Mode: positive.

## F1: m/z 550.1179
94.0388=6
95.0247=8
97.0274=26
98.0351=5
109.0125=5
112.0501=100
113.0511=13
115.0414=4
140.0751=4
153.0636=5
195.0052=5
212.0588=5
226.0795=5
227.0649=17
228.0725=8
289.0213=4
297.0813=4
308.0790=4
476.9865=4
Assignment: [M+H]+ of C18H24N5O13P; a weak lead is Nc1ccn(C2OC(COP(=O)(O)OC3C(O)C(CO)OC3n3ccc(=O)[nH]c3=O)C(O)C2O)c(=O)n1 or something close to it. Class: Pyrimidine nucleotides. Estimated probability 0.51. Elutes at 141 s.
Ranked candidates for C18H24N5O13P [M+H]+: Nc1ccn(C2OC(CO)C(OP(=O)(O)OCC3OC(n4ccc(=O)[nH]c4=O)C(O)C3O)C2O)c(=O)n1 30%; Nc1ccn(C2OC(COP(=O)(O)OC3C(CO)OC(n4ccc(=O)[nH]c4=O)C3O)C(O)C2O)c(=O)n1 29%; Nc1ccn(C2OC(COP(=O)(O)OC3C(O)C(CO)OC3n3ccc(=O)[nH]c3=O)C(O)C2O)c(=O)n1 5%; other 36%
Annotated peaks: 98.0351 C3H4N3O+; 109.0125 C2H5O5+; 112.0501 C4H6N3O+; 228.0725 C7H10N5O4+

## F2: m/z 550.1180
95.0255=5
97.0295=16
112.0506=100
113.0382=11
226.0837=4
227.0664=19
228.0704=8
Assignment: [M+H]+ of C18H24N5O13P; a weak lead is Nc1ccn(C2OC(COP(=O)(O)OC3C(O)C(CO)OC3n3ccc(=O)[nH]c3=O)C(O)C2O)c(=O)n1 or something close to it. Class: Pyrimidine nucleotides. Estimated probability 0.52. Elutes at 143 s.
Ranked candidates for C18H24N5O13P [M+H]+: Nc1ccn(C2OC(CO)C(OP(=O)(O)OCC3OC(n4ccc(=O)[nH]c4=O)C(O)C3O)C2O)c(=O)n1 30%; Nc1ccn(C2OC(COP(=O)(O)OC3C(CO)OC(n4ccc(=O)[nH]c4=O)C3O)C(O)C2O)c(=O)n1 29%; Nc1ccn(C2OC(COP(=O)(O)OC3C(O)C(CO)OC3n3ccc(=O)[nH]c3=O)C(O)C2O)c(=O)n1 5%; other 36%
Annotated peaks: 112.0506 C4H6N3O+; 113.0382 C9H5+

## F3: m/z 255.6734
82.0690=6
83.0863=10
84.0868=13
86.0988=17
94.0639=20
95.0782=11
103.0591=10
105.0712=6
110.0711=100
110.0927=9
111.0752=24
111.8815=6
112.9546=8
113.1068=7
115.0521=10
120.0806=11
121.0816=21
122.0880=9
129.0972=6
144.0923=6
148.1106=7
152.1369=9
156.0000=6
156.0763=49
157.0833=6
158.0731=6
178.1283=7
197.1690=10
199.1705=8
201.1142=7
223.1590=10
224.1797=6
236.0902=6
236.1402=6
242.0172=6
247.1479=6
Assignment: Formula: undetermined. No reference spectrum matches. Elutes at 143 s.

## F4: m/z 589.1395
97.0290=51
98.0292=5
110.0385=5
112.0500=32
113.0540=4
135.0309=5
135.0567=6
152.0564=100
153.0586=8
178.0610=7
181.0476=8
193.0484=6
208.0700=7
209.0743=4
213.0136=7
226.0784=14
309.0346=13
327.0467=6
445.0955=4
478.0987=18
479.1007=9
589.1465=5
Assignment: [M+H]+ of C19H25N8O12P; a weak lead is Nc1ccn(C2OC(COP(=O)(O)OC3C(CO)OC(n4cnc5c(=O)[nH]c(N)nc54)C3O)C(O)C2O)c(=O)n1 or something close to it. Estimated probability 0.52. Elutes at 147 s.
Ranked candidates for C19H25N8O12P [M+H]+: Nc1ccn(C2OC(COP(=O)(O)OC3C(CO)OC(n4cnc5c(=O)[nH]c(N)nc54)C3O)C(O)C2O)c(=O)n1 14%; N=c1ccn(C2OC(CO)C(O)C2OP(=O)(O)OCC2OC(n3cnc4c(O)nc(=N)[nH]c43)C(O)C2O)c(O)n1 12%; Nc1ccn(C2OC(CO)C(OP(=O)(O)OCC3OC(n4cnc5c(=O)[nH]c(N)nc54)C(O)C3O)C2O)c(=O)n1 6%; other 68%
Annotated peaks: 97.0290 C5H5O2+; 112.0500 C4H6N3O+; 152.0564 C5H6N5O+; 178.0610 C8H8N3O2+; 479.1007 C13H20N8O10P+; 589.1465 C19H26N8O12P+ (precursor)

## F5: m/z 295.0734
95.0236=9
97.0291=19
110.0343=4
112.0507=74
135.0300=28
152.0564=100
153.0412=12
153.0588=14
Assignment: Fragments with one fitting formula: 97.0291 C5H5O2+, 95.0236 C4H3N2O+. Formula: undetermined. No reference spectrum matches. Elutes at 148 s.

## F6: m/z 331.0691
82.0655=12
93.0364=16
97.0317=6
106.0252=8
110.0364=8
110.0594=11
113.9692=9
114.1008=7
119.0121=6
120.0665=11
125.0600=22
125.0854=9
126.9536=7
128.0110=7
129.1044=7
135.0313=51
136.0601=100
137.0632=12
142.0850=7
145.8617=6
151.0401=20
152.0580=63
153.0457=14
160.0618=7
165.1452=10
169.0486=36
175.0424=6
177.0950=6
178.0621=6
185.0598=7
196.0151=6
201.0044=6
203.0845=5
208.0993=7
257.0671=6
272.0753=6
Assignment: Fragments with one fitting formula: 125.0600 C7H9O2+, 82.0655 C5H8N+. Formula: undetermined. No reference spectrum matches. Elutes at 162 s.

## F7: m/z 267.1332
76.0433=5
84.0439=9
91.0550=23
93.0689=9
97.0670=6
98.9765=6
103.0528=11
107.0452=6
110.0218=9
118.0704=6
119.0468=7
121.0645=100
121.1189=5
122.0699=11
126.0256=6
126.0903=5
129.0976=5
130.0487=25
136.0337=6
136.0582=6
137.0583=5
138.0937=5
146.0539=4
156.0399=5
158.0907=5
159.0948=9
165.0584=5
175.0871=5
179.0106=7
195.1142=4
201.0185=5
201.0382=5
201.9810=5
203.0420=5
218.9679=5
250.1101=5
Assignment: Likely formula C13H18N2O4 ([M+H]+, ion C13H19N2O4+). Class: Carboxylic acids and derivatives. Estimated probability 0.89. Elutes at 166 s.
Ranked candidates for C13H18N2O4 [M+H]+: gamma-glutamyltyramine, NC(CCC(=O)NCCc1ccc(O)cc1)C(=O)O 22%; NC(=O)CCC(NCCc1ccc(O)cc1)C(=O)O 9%; other 69%
Annotated peaks: 84.0439 C4H6NO+; 91.0550 C7H7+; 93.0689 C7H9+; 107.0452 C2H7N2O3+; 121.0645 C8H9O+; 126.0903 C7H12NO+; 175.0871 C10H11N2O+ loss of C3H8O3

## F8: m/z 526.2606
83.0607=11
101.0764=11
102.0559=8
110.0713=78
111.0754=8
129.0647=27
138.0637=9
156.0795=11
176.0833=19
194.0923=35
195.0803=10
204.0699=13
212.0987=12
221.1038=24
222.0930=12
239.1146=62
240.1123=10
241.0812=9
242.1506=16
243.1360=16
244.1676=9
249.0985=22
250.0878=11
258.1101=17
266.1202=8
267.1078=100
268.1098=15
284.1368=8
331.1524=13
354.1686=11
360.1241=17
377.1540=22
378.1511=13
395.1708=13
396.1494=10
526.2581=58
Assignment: Likely formula C22H35N7O8 ([M+H]+, ion C22H36N7O8+). Class: Polypeptides. Estimated probability 0.89. Elutes at 175 s.
Ranked candidates for C22H35N7O8 [M+H]+: CC(C)CC(NC(=O)C(CCC(N)=O)NC(=O)C(CCC(=O)O)NC(=O)C(N)Cc1cnc[nH]1)C(=O)O (in silico) 9%; CCC(C)C(NC(=O)C(CCC(N)=O)NC(=O)C(CCC(=O)O)NC(=O)C(N)Cc1cnc[nH]1)C(=O)O (in silico) 5%; other 86%
Annotated peaks: 83.0607 C4H7N2+; 110.0713 C5H8N3+; 176.0833 C11H12O2+•; 194.0923 C9H12N3O2+; 195.0803 C14H11O+; 221.1038 C10H13N4O2+; 239.1146 C10H15N4O3+; 240.1123 C14H14N3O+; 241.0812 C10H13N2O5+; 242.1506 C11H20N3O3+; 243.1360 C12H15N6+; 249.0985 C11H13N4O3+; 258.1101 C11H12N7O+; 360.1241 C11H18N7O7+; 377.1540 C13H23N5O8+•; 378.1511 C15H20N7O5+; 396.1494 C16H22N5O7+; 526.2581 C22H36N7O8+ (precursor)

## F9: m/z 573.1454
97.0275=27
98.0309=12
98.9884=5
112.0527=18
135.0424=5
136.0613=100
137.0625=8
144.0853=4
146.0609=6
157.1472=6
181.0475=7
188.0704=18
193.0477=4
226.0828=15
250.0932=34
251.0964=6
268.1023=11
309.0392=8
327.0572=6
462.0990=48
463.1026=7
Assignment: [M+H]+ of C19H25N8O11P; a weak lead is Nc1ccn(C2OC(CO)C(O)C2OP(=O)(O)OCC2OC(n3cnc4c(N)ncnc43)C(O)C2O)c(=O)n1 or something close to it. Class: Pyrimidine nucleotides. Estimated probability 0.52. Elutes at 181 s.
Ranked candidates for C19H25N8O11P [M+H]+: Nc1ccn(C2OC(COP(=O)(O)OC3C(CO)OC(n4cnc5c(N)ncnc54)C3O)C(O)C2O)c(=O)n1 17%; Nc1ccn(C2OC(COP(=O)(O)OC3C(O)C(CO)OC3n3cnc4c(N)ncnc43)C(O)C2O)c(=O)n1 15%; Nc1ccn(C2OC(CO)C(O)C2OP(=O)(O)OCC2OC(n3cnc4c(N)ncnc43)C(O)C2O)c(=O)n1 13%; CpA, Nc1ccn(C2OC(CO)C(OP(=O)(O)OCC3OC(n4cnc5c(N)ncnc54)C(O)C3O)C2O)c(=O)n1 5%; other 50%
Annotated peaks: 97.0275 C5H5O2+; 136.0613 C5H6N5+

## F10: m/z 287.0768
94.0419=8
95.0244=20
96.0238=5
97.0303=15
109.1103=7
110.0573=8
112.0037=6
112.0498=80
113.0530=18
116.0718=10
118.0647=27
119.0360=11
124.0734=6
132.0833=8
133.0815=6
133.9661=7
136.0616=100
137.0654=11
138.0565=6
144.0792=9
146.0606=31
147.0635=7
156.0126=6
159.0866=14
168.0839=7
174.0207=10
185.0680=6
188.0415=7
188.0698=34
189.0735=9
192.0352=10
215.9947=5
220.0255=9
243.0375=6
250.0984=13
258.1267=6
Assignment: Fragments with one fitting formula: 118.0647 C8H8N+, 112.0498 C4H6N3O+, 112.0037 C4H2NO3+. Formula: undetermined. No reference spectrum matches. Elutes at 183 s.

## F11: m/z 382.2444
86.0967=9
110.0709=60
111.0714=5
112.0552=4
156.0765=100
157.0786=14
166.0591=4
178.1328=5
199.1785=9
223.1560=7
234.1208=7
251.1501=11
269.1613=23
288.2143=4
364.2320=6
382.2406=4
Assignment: [M+H]+ of C18H31N5O4; a weak lead is CCC(C)C(NC(=O)C(N)CC(C)C)C(=O)NC(Cc1cnc[nH]1)C(=O)O or something close to it. Class: Polypeptides. Estimated probability 0.52. Elutes at 199 s.
Annotated peaks: 86.0967 C5H12N+; 110.0709 C5H8N3+; 156.0765 C6H10N3O2+; 178.1328 C10H16N3+; 223.1560 C11H19N4O+; 251.1501 C12H19N4O2+; 269.1613 C12H21N4O3+; 364.2320 C18H30N5O3+ loss of H2O; 382.2406 C18H32N5O4+ (precursor)

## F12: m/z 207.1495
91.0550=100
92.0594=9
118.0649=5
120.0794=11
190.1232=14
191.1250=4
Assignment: Likely formula C12H18N2O ([M+H]+, ion C12H19N2O+). This scan alone may not settle the call. Estimated probability 0.92. Elutes at 204 s.
Annotated peaks: 91.0550 C7H7+; 118.0649 C8H8N+ loss of C4H11NO; 190.1232 C12H16NO+ loss of NH3

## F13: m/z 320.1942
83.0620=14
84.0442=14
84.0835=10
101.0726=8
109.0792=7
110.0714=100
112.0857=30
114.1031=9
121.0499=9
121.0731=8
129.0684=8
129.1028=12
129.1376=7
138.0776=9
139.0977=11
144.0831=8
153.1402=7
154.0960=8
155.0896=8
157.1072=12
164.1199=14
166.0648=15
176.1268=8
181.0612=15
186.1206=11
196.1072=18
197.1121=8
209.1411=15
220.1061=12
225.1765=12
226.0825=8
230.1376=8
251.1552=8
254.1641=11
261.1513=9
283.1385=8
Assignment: Fragments with one fitting formula: 129.1376 C7H17N2+, 84.0442 C4H6NO+. Formula: undetermined. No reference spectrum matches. Elutes at 205 s.

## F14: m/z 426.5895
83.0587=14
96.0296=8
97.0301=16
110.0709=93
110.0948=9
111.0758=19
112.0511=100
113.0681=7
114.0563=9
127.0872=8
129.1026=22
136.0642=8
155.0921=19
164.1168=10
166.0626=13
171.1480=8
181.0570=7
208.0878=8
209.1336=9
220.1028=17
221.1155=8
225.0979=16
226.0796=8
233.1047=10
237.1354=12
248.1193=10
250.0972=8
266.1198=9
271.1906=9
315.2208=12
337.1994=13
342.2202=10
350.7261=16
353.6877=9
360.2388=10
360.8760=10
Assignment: Fragments with one fitting formula: 155.0921 C6H11N4O+, 127.0872 C6H11N2O+, 110.0709 C5H8N3+. Commonly read as 110.0709 (histidine immonium), though other structures fit. Formula: undetermined. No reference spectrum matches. Elutes at 210 s.

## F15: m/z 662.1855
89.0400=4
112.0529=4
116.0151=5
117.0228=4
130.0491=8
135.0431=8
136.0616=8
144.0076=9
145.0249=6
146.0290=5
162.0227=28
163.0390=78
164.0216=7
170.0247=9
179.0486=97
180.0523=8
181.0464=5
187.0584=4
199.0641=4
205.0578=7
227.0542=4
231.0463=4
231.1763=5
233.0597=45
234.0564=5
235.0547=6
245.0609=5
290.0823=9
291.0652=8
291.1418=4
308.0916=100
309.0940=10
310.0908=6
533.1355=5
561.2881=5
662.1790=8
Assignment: Likely formula C26H35N3O15S ([M+H]+, ion C26H36N3O15S+). Class: Carboxylic acids and derivatives. Estimated probability 0.88. Elutes at 218 s.
Annotated peaks: 130.0491 C5H8NO3+; 135.0431 C8H7O2+; 145.0249 C4H5N2O4+; 162.0227 C5H8NO3S+; 163.0390 C9H7O3+; 199.0641 C6H15O5S+; 227.0542 C10H11O6+; 234.0564 C3H12N3O9+; 245.0609 C5H13N2O9+; 662.1790 C26H36N3O15S+ (precursor)

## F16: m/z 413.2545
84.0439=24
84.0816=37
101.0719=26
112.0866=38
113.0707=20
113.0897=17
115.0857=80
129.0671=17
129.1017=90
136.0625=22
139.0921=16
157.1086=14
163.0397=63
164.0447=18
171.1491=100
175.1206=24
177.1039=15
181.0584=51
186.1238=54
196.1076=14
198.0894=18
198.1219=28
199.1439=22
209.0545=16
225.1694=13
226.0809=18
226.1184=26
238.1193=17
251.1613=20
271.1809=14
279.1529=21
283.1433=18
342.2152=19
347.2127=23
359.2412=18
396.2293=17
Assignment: Losses from the precursor: NH3 to 396.2293. Formula candidates: C23H33N4O3+ 0.67. If right, neutral C23H32N4O3, [M+H]+. Assuming C23H33N4O3+: main product ions: 396.2293 C23H30N3O3+, 342.2152 C20H28N3O2+, 283.1433 C17H19N2O2+, 271.1809 C17H23N2O+, 238.1193 C11H16N3O3+, 226.1184 C10H16N3O3+, 225.1694 C11H21N4O+, 199.1439 C10H19N2O2+, 196.1076 C9H14N3O2+, 186.1238 C8H16N3O2+, 171.1491 C9H19N2O+, 163.0397 C9H7O3+, 157.1086 C6H13N4O+, 115.0857 C5H11N2O+, 113.0707 C5H9N2O+, 112.0866 C5H10N3+, 84.0816 C5H10N+, 84.0439 C4H6NO+. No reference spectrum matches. Elutes at 220 s.

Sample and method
Organism or sample type: Solanum tuberosum
Acquired on: maXis Impact
Sample: method: C18 reversed-phase, positive polarity, maXis Impact; flesh color: White; strain: Russet Burbank; material: potato tuber; treatment: Steamed
Title: Potato Metabolites - C18-LC-MS/MS - Positive Polarity
